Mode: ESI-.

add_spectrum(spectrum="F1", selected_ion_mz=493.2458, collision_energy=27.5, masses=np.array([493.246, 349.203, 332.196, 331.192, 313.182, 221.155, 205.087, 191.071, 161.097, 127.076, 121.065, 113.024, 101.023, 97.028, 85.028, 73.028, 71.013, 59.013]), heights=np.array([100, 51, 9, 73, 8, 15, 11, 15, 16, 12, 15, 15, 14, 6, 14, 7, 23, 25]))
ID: Neutral losses: C6H10O5 to 331.192, C6H12O6 to 313.182. Candidate ion formulas, none certain: C27H33N4O5- (93% of fragment height).

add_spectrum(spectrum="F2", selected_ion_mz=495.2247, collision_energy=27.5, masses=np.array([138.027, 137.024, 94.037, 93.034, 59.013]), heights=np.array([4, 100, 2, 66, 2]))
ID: Candidate ion formulas, none certain: C26H31N4O6- (86% of fragment height).

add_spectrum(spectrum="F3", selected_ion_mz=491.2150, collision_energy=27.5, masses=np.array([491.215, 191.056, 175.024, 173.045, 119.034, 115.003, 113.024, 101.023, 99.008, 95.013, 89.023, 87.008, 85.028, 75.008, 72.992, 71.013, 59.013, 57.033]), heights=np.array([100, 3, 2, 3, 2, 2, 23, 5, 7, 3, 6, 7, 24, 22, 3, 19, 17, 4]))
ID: Candidate ion formulas, none certain: C23H31N4O8- (94% of fragment height).

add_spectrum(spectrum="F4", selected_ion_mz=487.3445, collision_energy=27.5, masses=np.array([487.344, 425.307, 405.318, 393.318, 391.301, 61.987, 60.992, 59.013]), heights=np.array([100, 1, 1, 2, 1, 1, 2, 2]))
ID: Tentative composition C30H47O5-.

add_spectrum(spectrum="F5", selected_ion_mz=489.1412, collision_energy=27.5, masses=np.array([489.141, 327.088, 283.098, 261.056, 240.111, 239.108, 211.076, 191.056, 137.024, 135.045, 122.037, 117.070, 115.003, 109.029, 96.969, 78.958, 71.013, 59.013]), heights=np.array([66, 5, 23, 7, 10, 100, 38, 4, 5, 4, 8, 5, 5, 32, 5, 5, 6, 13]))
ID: By mass alone: 122.037 C5H4N3O-. Candidate ion formulas, none certain: C25H21N4O7- (87% of fragment height).

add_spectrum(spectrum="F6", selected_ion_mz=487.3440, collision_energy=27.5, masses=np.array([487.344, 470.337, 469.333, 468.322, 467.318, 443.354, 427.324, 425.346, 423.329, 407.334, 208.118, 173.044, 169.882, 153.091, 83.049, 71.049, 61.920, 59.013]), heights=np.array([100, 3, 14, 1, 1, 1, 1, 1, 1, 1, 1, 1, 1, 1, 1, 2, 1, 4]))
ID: Neutral losses: H2O to 469.333, C2H4O2 to 427.324. Candidate ion formulas, none certain: C31H43N4O- (59% of fragment height). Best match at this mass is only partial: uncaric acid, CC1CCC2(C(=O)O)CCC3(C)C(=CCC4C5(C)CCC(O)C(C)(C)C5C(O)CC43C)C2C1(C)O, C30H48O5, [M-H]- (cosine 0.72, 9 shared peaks).

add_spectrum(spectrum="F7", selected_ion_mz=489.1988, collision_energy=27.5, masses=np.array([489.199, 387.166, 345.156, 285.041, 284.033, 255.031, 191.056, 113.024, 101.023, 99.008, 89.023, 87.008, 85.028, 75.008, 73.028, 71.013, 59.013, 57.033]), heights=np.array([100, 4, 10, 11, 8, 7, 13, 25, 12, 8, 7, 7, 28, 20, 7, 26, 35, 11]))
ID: Likely formula C22H34O12 ([M-H]-, ion C22H33O12-).

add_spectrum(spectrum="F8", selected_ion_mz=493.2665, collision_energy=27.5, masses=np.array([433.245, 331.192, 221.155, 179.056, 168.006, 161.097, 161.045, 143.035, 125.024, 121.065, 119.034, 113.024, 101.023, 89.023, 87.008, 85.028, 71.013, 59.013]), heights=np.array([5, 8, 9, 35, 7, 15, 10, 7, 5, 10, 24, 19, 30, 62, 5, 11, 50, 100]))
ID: Candidate ion formulas, none certain: C24H37N4O7- (95% of fragment height).

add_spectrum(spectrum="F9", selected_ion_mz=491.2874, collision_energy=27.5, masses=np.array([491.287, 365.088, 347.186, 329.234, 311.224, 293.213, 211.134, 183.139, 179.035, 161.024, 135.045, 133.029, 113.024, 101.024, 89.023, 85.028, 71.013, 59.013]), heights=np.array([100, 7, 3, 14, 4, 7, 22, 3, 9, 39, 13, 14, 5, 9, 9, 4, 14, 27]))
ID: Neutral losses: C6H10O5 to 329.234. Candidate ion formulas, none certain: C25H39N4O6- (93% of fragment height).

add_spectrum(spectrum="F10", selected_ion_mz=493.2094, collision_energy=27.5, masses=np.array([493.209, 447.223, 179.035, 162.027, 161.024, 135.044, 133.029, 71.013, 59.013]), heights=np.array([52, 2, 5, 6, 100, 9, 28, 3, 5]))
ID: Candidate ion formulas, none certain: C26H29N4O6- (88% of fragment height).

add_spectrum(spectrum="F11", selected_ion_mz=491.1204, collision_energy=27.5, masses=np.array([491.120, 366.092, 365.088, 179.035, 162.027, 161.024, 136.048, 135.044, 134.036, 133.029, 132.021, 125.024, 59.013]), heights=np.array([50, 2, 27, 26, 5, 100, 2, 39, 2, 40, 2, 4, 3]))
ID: Unassigned.

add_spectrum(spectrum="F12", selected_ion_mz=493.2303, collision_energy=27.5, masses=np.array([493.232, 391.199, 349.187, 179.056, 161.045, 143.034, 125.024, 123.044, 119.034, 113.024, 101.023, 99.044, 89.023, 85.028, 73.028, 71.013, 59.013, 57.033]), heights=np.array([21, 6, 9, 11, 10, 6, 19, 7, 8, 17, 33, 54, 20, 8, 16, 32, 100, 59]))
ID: Candidate ion formulas, none certain: C23H33N4O8- (96% of fragment height).

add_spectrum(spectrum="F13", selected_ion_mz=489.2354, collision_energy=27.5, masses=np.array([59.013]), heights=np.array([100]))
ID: Candidate ion formulas, none certain: C24H33N4O7- (86% of fragment height).

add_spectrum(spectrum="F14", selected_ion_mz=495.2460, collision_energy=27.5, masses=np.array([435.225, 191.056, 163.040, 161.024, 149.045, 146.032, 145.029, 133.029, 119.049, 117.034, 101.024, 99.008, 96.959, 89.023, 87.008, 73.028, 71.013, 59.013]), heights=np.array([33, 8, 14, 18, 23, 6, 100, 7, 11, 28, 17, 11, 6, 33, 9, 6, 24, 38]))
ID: Neutral losses: C2H4O2 to 435.225. Candidate ion formulas, none certain: C23H35N4O8- (91% of fragment height).

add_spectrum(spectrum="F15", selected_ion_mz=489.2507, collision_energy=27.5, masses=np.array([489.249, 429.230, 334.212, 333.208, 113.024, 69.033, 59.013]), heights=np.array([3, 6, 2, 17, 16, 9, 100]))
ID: Candidate ion formulas, none certain: C28H33N4O4- (91% of fragment height).

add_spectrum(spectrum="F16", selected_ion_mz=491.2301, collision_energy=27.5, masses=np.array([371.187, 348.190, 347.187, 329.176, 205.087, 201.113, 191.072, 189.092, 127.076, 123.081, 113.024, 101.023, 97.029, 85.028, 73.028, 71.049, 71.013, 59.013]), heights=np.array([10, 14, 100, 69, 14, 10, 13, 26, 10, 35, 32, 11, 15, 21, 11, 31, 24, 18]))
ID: Candidate ion formulas, none certain: C27H31N4O5- (93% of fragment height).

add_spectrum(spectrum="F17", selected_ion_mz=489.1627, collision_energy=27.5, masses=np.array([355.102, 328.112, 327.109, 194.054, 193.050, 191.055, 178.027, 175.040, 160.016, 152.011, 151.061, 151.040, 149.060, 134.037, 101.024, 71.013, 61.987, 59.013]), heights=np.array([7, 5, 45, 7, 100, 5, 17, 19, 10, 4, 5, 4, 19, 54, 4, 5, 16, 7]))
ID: Neutral losses: C6H10O5 to 327.109. Candidate ion formulas, none certain: C22H25N4O9- (87% of fragment height).

add_spectrum(spectrum="F18", selected_ion_mz=492.2745, collision_energy=27.5, masses=np.array([492.275, 296.232, 295.228, 277.218, 214.048, 195.139, 140.011, 113.096, 78.958, 59.013]), heights=np.array([36, 10, 100, 17, 4, 18, 3, 2, 12, 9]), assignment=["C23H43NO8P- (precursor)", "", "C18H31O3- (loss of C5H12NO5P)", "C18H29O2-", "C5H13NO6P-", "C12H19O2-", "", "", "", ""])
ID: A weak lead: LPE 18:2;O, C23H44NO8P, [M-H]-.

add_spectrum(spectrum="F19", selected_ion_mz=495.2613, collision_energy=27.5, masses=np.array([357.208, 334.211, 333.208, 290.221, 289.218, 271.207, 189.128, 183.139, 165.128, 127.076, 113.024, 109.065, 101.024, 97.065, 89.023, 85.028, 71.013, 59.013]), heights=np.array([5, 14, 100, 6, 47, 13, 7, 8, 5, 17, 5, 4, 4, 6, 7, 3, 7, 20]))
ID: Neutral losses: C6H10O5 to 333.208. Candidate ion formulas, none certain: C27H35N4O5- (94% of fragment height).

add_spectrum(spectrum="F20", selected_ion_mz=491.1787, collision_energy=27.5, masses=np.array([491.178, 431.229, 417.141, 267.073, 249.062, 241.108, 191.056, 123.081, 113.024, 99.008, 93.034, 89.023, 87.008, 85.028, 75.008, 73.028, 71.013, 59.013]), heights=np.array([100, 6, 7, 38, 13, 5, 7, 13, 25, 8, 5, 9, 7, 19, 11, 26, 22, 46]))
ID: Candidate ion formulas, none certain: C22H27N4O9- (97% of fragment height).

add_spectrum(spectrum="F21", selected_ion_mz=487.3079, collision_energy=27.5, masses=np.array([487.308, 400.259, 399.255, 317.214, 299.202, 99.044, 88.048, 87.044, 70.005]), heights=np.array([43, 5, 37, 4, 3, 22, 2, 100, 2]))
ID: Candidate ion formulas, none certain: C30H39N4O2- (82% of fragment height).

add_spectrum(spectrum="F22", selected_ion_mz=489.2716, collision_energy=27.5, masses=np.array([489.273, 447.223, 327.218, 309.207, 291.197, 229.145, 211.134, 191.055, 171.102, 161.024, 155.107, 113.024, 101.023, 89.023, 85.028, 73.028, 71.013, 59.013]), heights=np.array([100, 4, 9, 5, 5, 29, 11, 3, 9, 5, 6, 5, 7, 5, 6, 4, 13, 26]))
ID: Neutral losses: C6H10O5 to 327.218. Candidate ion formulas, none certain: C25H37N4O6- (92% of fragment height).

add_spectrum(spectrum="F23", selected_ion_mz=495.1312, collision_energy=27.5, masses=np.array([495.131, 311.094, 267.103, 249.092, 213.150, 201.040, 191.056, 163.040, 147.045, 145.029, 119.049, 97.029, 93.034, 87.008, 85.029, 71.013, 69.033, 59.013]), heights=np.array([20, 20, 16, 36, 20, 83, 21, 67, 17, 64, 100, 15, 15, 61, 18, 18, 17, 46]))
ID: Candidate ion formulas, none certain: C27H19N4O6- (100% of fragment height).

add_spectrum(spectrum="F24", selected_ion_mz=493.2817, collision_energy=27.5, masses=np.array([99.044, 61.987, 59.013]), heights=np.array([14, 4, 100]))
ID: Candidate ion formulas, none certain: C28H37N4O4- (78% of fragment height).

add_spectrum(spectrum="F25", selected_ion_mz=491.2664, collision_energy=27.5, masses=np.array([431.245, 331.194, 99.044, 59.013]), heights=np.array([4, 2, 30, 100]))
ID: Candidate ion formulas, none certain: C28H35N4O4- (86% of fragment height).

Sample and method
Organism listed for the study: Solidago canadensis
Instrument: Q Exactive
Study: Reference metabolome of Solidago canadensis, several tissues, redundant spectra removed
